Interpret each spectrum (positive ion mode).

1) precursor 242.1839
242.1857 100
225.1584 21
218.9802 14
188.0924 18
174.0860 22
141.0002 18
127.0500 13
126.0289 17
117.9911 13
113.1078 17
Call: Ion formula probably C12H24N3O2+. This scan alone may not settle the call. It comes off at 1.4 min.

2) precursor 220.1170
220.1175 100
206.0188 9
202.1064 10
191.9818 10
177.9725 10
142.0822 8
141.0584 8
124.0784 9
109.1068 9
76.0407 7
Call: Ion formula probably C9H18NO5+. It comes off at 1.4 min.

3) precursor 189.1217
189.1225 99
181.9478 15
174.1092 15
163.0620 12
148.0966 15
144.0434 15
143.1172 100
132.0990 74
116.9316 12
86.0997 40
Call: Ion formula C8H17N2O3+; adduct and structure open. This scan alone may not settle the call. It comes off at 1.4 min.

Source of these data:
Species: Mus musculus
Instrument: maXis
Sample metadata: antibiotics: none; strain: C57Bl/6; method: reverse phase C18, ESI positive, maXis Impact HD; time: 6 months; extract: ethanol-water (9:1); treatment: normal chow diet; material: feces
Project: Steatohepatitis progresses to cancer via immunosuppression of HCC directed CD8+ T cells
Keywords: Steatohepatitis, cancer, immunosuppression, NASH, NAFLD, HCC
